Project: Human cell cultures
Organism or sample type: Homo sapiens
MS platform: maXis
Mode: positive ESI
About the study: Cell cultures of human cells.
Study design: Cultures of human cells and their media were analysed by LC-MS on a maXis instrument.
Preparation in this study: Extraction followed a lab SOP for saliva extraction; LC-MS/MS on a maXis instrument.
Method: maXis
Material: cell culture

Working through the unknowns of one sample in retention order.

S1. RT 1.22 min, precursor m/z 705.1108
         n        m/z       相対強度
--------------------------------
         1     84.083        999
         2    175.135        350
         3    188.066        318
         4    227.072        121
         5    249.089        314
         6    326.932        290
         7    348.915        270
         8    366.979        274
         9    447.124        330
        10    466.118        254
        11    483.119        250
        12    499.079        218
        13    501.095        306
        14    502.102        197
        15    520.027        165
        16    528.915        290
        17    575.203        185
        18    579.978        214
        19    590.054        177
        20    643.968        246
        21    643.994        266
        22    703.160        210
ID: Fragments with one fitting formula: 84.083 C5H10N+.

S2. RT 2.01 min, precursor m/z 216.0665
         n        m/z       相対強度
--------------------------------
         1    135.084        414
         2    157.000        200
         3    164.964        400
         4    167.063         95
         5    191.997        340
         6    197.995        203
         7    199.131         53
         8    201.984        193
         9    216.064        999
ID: Tentative composition C10H11NNaO3+. Another ion of the same compound would help confirm this.

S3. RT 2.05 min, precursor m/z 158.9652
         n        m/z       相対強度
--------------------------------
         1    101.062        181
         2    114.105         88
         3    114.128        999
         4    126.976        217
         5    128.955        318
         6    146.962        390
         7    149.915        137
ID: Precursor loses CH2O to 128.955.

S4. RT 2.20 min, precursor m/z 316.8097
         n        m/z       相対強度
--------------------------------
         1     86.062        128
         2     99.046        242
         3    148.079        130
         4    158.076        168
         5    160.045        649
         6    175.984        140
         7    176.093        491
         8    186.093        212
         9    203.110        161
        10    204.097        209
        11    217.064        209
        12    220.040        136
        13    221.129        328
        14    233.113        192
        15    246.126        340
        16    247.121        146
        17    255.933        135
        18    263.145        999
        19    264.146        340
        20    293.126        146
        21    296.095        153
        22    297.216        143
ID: Fragments with one fitting formula: 99.046 C5H7O2+, 86.062 C4H8NO+.

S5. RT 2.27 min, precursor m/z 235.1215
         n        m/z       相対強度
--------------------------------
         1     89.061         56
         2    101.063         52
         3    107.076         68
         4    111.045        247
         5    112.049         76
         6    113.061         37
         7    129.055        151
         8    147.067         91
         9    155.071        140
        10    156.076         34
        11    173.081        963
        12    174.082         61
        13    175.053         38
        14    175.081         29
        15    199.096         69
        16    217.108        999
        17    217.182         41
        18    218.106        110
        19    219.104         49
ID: Tentatively 6-[2-(2-hydroxyethoxy)ethoxy]-6-oxohexanoic acid, O=C(O)CCCCC(=O)OCCOCCO (C10H18O6, [M+H]+). (p = 0.51).
Candidates for C10H18O6 [M+H]+, with the chance of each: 6-[2-(2-hydroxyethoxy)ethoxy]-6-oxohexanoic acid, O=C(O)CCCCC(=O)OCCOCCO: 51%; bis(2-hydroxyethyl) hexanedioate, O=C(CCCCC(=O)OCCO)OCCO: 18%; not listed: 31%

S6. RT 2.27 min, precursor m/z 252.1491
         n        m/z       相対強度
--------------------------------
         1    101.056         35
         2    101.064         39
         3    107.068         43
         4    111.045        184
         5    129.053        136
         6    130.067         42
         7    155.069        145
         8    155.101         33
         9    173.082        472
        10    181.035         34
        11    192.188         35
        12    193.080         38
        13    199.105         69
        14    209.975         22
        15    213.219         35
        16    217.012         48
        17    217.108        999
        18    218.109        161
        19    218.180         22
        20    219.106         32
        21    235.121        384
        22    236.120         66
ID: Precursor loses NH3 to 235.121.

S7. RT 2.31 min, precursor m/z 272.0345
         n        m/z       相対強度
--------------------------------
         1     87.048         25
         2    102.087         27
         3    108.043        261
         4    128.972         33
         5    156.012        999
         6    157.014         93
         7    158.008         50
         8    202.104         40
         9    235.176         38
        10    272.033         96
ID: [M+H]+ of C9H10N4O2S2; a weak lead is sulfamethizole, Cc1nnc(NS(=O)(=O)c2ccc(N)cc2)s1 or something close to it. The selected precursor is its M+1 isotope peak. (p = 0.66)

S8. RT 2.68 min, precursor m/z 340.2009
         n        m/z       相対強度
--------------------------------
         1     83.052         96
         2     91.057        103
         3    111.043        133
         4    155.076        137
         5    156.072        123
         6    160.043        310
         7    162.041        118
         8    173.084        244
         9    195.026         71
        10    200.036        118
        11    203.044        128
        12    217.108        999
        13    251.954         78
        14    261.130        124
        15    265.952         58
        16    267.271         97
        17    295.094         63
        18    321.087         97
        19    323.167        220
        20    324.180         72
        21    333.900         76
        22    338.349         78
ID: Tentative composition C14H30NO8+. Another ion of the same compound would help confirm this. Some main peaks are unassigned, so the spectrum may be mixed.

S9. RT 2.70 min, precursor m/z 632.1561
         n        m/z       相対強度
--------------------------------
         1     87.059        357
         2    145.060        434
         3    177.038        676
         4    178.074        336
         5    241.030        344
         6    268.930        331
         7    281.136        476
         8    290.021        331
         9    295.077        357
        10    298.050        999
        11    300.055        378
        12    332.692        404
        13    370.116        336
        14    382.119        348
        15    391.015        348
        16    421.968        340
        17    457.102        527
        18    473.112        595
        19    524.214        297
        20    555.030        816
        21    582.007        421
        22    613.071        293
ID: Fragments with one fitting formula: 145.060 C5H9N2O3+.

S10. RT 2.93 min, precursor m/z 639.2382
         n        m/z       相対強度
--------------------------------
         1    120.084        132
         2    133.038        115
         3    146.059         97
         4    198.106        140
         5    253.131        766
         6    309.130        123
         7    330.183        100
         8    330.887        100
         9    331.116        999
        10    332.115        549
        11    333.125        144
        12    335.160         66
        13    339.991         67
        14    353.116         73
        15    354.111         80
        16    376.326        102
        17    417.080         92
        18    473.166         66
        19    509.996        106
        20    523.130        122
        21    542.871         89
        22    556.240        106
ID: Tentative composition C30H40N4NaO6S2+. Another ion of the same compound would help confirm this. (p = 0.87)

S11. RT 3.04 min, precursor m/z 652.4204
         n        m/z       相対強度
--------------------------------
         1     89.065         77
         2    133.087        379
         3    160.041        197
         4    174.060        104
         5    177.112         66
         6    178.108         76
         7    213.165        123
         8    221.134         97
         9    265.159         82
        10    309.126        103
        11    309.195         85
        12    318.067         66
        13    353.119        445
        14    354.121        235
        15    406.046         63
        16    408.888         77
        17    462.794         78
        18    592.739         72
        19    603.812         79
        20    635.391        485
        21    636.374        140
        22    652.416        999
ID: Tentative composition C28H62NO15+. The call may need more than this one scan. (p = 0.59)

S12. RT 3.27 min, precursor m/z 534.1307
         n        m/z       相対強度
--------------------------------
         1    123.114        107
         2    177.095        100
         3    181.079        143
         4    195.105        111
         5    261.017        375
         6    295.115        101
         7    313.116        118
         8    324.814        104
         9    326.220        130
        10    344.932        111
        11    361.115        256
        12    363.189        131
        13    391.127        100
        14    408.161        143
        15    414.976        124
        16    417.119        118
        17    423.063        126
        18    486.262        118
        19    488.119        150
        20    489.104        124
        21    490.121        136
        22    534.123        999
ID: Precursor loses CH3NO to 489.104.

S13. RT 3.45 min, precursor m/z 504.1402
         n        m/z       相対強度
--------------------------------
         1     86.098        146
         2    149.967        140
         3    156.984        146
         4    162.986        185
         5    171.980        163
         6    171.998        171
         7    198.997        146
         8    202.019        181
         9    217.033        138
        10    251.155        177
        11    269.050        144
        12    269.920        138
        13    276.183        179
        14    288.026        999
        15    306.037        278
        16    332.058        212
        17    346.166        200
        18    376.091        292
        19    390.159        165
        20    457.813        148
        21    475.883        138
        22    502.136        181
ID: Ranked ion formulas (unconfirmed): C19H27N3O11P+ 0.10. Fragments with one fitting formula: 86.098 C5H12N+.

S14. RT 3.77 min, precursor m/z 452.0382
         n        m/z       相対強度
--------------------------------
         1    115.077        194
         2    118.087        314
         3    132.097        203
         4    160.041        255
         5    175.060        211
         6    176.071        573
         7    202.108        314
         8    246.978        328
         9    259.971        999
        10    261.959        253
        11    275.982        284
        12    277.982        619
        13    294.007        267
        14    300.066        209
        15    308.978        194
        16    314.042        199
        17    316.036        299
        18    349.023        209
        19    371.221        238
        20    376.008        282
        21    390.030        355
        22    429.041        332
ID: Fragments with one fitting formula: 118.087 C5H12NO2+, 115.077 C6H11O2+.

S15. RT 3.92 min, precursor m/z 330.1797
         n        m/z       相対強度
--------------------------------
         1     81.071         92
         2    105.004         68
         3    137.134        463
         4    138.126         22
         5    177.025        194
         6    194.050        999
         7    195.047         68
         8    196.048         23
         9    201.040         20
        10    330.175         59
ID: C16H28NO4S+; most likely C16H27NO4S as [M+H]+. No structure assigned. (p = 0.78).
Candidates for C16H27NO4S [M+H]+, with the chance of each: CC1(C)C2CCC1(C)C(OC(=O)CCSCC(N)C(=O)O)C2 (in silico): 15%; not listed: 85%
